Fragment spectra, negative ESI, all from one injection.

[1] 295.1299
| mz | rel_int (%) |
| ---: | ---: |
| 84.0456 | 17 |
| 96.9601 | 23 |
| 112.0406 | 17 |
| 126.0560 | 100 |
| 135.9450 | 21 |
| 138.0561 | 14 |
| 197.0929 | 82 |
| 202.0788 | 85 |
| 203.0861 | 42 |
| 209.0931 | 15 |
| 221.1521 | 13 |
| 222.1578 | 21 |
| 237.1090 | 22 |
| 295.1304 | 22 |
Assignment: Low-mass fragments fit 138.0561 C7H8NO2-, 126.0560 C6H8NO2-, 112.0406 C5H6NO2-, 84.0456 C4H6NO-. Observed at 0.1 min. Energy setting: 30.

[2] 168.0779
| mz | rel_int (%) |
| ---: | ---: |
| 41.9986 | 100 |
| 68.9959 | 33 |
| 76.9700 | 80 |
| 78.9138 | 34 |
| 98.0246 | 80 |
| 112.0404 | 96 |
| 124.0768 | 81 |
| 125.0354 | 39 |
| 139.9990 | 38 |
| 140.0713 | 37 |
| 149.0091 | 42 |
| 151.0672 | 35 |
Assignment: C7H10N3O2-; most likely C7H11N3O2 as [M-H]-. No structure assigned. The spectrum may be mixed. Observed at 0.0 min. Energy setting: 30.

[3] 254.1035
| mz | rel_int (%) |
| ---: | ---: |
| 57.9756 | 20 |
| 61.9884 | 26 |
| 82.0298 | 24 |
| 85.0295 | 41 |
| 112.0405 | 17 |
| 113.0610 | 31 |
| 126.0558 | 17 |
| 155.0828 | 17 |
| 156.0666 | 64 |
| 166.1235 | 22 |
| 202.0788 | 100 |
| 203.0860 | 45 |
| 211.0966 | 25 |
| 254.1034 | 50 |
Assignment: Neutral losses: HNCO to 211.0966. Low-mass fragments fit 166.1235 C10H16NO-, 156.0666 C7H10NO3-, 126.0558 C6H8NO2-, 113.0610 C6H9O2-, 112.0405 C5H6NO2-, 85.0295 C4H5O2-, 82.0298 C4H4NO-. Observed at 0.1 min. Energy setting: 30.

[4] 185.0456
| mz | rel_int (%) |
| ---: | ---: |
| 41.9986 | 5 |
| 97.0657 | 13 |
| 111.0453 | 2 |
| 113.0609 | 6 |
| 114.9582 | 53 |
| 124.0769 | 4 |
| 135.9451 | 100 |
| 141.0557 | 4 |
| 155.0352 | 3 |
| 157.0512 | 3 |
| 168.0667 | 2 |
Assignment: Best ion formula, uncertain: C8H9O5-. Some main peaks are unassigned, so the spectrum may be mixed. The spectrum may be mixed. Observed at 0.1 min. Energy setting: 30.

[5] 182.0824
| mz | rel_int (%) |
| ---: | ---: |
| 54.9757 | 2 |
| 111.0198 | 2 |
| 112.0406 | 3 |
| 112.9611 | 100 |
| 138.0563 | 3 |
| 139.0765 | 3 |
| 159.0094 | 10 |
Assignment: Best ion formula, uncertain: C9H12NO3-. Another ion of the same compound would help confirm this. Some main peaks are unassigned, so the spectrum may be mixed. The spectrum may be mixed. Observed at 0.1 min. Energy setting: 30.

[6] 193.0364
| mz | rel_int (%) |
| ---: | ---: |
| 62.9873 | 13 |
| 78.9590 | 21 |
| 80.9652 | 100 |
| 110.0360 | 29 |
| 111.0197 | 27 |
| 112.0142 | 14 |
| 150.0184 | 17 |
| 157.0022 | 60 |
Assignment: Low-mass fragments fit 111.0197 C4H3N2O2-, 110.0360 C4H4N3O-. The spectrum may be mixed. Observed at 0.0 min. Energy setting: 30.

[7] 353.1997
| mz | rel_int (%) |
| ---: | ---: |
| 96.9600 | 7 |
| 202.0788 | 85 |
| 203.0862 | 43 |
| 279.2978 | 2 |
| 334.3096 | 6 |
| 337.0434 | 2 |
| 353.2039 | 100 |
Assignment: Reads as copper adduct ion (CuC16H36NO3-). Observed at 0.1 min. Energy setting: 30.

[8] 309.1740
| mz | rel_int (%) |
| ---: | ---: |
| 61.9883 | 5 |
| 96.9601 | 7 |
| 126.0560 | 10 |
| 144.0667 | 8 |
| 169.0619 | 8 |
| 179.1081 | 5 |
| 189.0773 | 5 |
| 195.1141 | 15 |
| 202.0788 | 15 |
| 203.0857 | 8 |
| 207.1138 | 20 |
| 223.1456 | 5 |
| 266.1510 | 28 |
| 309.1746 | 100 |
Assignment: No annotation. Observed at 0.1 min. Energy setting: 30.

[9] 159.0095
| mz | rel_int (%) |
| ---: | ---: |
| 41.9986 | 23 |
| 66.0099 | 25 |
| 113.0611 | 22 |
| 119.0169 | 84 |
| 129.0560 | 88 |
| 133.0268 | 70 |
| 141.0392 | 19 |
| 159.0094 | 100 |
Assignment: Not annotated. The spectrum may be mixed. Observed at 0.0 min. Energy setting: 30.

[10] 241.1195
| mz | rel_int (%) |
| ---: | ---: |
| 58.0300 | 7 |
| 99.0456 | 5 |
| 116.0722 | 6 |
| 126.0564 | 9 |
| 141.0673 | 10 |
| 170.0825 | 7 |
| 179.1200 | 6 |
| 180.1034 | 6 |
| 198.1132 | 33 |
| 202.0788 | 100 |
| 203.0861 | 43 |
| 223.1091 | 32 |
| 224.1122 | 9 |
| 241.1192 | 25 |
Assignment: C11H17N2O4-; most likely C11H18N2O4 as [M-H]-. No structure assigned. Some main peaks are unassigned, so the spectrum may be mixed. Observed at 0.1 min. Energy setting: 30.

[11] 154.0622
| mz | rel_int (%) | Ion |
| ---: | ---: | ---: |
| 41.9986 | 100 | CNO- (C5H8N2O lost) |
| 49.9729 | 33 |  |
| 50.0360 | 29 |  |
| 111.0200 | 54 | C4H3N2O2- (C2H5N lost) |
| 112.0164 | 41 |  |
| 112.0516 | 36 | C4H6N3O- (C2H2O lost) |
| 124.0165 | 43 |  |
Assignment: The ion is C6H8N3O2-. A better scan would help confirm this. The spectrum may be mixed. Observed at 0.0 min. Energy setting: 30.

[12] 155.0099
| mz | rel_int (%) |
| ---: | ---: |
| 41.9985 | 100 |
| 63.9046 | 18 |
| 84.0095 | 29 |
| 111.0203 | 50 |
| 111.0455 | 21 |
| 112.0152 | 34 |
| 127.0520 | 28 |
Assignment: Neutral losses: CO2 to 111.0203. Low-mass fragments fit 111.0203 C4H3N2O2-, 84.0095 C3H2NO2-. The spectrum may be mixed. Observed at 0.1 min. Energy setting: 30.

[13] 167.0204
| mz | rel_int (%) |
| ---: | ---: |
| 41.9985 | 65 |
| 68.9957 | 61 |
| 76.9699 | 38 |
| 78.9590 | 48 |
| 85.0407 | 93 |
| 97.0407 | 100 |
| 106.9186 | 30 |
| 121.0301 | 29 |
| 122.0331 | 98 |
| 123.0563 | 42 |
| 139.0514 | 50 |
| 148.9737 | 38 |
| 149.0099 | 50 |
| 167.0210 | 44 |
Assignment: Neutral losses: H2O to 149.0099. The spectrum may be mixed. Observed at 0.1 min. Energy setting: 30.

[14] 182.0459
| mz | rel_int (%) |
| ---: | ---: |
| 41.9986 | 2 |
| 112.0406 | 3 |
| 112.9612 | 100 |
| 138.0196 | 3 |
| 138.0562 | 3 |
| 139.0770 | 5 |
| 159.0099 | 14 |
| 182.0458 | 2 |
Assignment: Best ion formula, uncertain: C8H8NO4-. Another ion of the same compound would help confirm this. Some main peaks are unassigned, so the spectrum may be mixed. The spectrum may be mixed. Observed at 0.0 min. Energy setting: 30.

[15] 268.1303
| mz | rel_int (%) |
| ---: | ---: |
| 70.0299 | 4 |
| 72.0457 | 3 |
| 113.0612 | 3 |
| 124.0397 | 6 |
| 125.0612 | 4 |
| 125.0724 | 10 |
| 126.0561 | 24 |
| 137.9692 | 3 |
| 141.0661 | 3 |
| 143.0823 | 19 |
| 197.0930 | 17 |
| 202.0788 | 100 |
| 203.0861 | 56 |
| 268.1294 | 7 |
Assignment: Low-mass fragments fit 143.0823 C6H11N2O2-, 126.0561 C6H8NO2-, 125.0724 C6H9N2O-. Observed at 0.1 min. Energy setting: 30.

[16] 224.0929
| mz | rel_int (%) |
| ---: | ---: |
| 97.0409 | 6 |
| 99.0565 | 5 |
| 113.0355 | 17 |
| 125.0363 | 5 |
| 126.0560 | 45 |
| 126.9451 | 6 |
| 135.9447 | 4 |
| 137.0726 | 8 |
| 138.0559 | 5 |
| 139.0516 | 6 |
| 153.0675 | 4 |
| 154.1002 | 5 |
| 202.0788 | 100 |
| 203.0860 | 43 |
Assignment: Best ion formula, uncertain: C11H14NO4-. Another ion of the same compound would help confirm this. Some main peaks are unassigned, so the spectrum may be mixed. The spectrum may be mixed. Observed at 0.1 min. Energy setting: 30.

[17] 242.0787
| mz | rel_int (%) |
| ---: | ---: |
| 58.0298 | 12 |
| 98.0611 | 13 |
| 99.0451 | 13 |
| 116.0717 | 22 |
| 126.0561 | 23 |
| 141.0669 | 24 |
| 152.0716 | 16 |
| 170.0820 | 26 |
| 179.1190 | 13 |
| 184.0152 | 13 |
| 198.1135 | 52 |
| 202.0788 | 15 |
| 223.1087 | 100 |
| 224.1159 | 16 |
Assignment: Low-mass fragments fit 170.0820 C8H12NO3-, 152.0716 C8H10NO2-, 141.0669 C6H9N2O2-, 126.0561 C6H8NO2-, 116.0717 C5H10NO2-, 99.0451 C5H7O2-, 98.0611 C5H8NO-, 58.0298 C2H4NO-. The spectrum may be mixed. Observed at 0.0 min. Energy setting: 30.

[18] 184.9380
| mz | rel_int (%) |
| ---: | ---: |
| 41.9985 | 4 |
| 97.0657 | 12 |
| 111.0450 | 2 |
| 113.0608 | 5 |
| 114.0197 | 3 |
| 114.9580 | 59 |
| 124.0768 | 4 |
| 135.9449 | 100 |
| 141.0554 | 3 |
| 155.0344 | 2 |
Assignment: Unknown. The spectrum may be mixed. Observed at 0.0 min. Energy setting: 30.

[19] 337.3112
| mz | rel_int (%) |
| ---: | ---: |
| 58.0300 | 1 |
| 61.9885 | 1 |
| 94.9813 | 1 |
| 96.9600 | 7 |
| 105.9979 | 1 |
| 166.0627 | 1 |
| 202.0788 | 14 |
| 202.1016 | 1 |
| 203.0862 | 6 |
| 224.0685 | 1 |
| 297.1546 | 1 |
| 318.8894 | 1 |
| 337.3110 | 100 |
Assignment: The ion is C22H41O2-. The spectrum may be mixed. Observed at 0.1 min. Energy setting: 30.

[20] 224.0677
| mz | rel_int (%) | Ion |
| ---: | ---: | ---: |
| 61.9884 | 7 |  |
| 97.0408 | 15 | C4H5N2O- (C5H5NO3 lost) |
| 99.0566 | 9 | C4H7N2O- (C5H3NO3 lost) |
| 113.0357 | 36 | C4H5N2O2- (C5H5NO2 lost) |
| 125.0356 | 13 | C5H5N2O2- (C4H5NO2 lost) |
| 126.0561 | 100 | C6H8NO2- (C3H2N2O2 lost) |
| 126.9448 | 19 |  |
| 137.0723 | 15 | C7H9N2O- (C2HNO3 lost) |
| 139.0512 | 9 | C6H7N2O2- (C3H3NO2 lost) |
| 153.0666 | 10 | C7H9N2O2- (C2HNO2 lost) |
| 154.0991 | 9 |  |
| 180.0783 | 12 | C8H10N3O2- (CO2 lost) |
| 202.0788 | 34 |  |
| 203.0853 | 16 |  |
Assignment: Best ion formula, uncertain: C9H10N3O4-. Observed at 0.1 min. Energy setting: 30.

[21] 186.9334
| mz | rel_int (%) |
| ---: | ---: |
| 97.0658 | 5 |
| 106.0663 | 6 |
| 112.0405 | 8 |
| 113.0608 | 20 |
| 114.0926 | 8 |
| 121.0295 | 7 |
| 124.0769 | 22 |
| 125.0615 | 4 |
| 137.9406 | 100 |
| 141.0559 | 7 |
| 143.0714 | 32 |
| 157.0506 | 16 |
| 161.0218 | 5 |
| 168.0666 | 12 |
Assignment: No confident match or formula. The spectrum may be mixed. Observed at 0.1 min. Energy setting: 30.

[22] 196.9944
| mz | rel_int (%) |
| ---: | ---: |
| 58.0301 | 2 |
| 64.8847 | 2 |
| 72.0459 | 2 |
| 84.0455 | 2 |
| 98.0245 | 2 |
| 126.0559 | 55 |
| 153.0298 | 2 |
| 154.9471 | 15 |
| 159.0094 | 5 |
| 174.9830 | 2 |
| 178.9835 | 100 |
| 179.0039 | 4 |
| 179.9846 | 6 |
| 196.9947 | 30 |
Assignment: Neutral losses: H2O to 178.9835. The spectrum may be mixed. Observed at 0.0 min. Energy setting: 30.

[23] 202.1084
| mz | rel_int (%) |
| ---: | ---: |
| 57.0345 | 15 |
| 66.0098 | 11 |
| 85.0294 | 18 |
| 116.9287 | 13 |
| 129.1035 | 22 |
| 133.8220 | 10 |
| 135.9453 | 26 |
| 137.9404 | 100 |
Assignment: Best ion formula, uncertain: C9H16NO4-. The spectrum may be mixed. Observed at 0.0 min. Energy setting: 30.

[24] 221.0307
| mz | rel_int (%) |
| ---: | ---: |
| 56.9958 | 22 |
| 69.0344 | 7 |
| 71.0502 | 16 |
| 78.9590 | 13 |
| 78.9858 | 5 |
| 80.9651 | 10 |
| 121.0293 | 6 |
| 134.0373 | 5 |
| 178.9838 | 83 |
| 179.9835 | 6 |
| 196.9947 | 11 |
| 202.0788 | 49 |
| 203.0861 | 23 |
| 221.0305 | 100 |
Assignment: Neutral losses: C3H6 to 178.9838. The spectrum may be mixed. Observed at 0.1 min. Energy setting: 30.

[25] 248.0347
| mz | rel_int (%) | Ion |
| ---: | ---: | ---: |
| 80.9650 | 99 | HO3S- (C7H9N3O2 lost) |
| 139.0503 | 12 | C6H7N2O2- (CH3NO3S lost) |
| 166.0619 | 90 | C7H8N3O2- (H2O3S lost) |
| 178.9830 | 7 |  |
| 184.0009 | 8 |  |
| 202.0788 | 100 |  |
| 203.0855 | 43 |  |
| 248.0347 | 37 | C7H10N3O5S- precursor |
Assignment: Best ion formula, uncertain: C7H10N3O5S-. Observed at 0.0 min. Energy setting: 30.

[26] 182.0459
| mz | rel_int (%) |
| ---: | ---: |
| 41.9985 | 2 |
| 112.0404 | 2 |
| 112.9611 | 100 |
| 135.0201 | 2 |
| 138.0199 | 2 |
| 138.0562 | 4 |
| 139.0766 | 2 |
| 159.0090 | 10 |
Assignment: Best ion formula, uncertain: C8H8NO4-. Another ion of the same compound would help confirm this. Some main peaks are unassigned, so the spectrum may be mixed. The spectrum may be mixed. Observed at 0.1 min. Energy setting: 30.

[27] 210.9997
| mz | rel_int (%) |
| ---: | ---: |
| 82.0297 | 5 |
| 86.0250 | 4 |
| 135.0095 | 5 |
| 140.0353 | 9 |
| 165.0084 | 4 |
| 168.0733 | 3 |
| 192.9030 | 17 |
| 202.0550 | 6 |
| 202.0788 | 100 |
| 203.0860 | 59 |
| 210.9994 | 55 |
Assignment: C7H3N2O6-; most likely C7H4N2O6 as [M-H]-. No structure assigned. Some main peaks are unassigned, so the spectrum may be mixed. The spectrum may be mixed. Observed at 0.1 min. Energy setting: 30.

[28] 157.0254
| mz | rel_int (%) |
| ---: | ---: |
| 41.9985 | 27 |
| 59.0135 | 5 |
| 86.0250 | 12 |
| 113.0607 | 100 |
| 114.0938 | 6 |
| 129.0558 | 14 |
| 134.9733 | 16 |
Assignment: Low-mass fragments fit 86.0250 C3H4NO2-, 59.0135 C2H3O2-. The spectrum may be mixed. Observed at 0.0 min. Energy setting: 30.

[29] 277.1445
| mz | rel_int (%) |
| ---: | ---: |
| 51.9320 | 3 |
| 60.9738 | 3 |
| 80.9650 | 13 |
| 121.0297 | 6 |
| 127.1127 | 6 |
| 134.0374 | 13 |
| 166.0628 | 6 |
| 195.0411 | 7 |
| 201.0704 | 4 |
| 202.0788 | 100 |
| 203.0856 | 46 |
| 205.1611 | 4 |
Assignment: The ion is C16H21O4-. The spectrum may be mixed. Observed at 0.1 min. Energy setting: 30.

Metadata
Mass spectrometer: Thermo Orbitrap Exploris 120
Preparation in this study: Cells scraped in cold 80% methanol, sonicated, dried under nitrogen, reconstituted; HILIC (BEH Amide) negative-mode Orbitrap Exploris 120, m/z 70-1050, MS2 HCD; pooled QC injected every 10 runs.
Sample: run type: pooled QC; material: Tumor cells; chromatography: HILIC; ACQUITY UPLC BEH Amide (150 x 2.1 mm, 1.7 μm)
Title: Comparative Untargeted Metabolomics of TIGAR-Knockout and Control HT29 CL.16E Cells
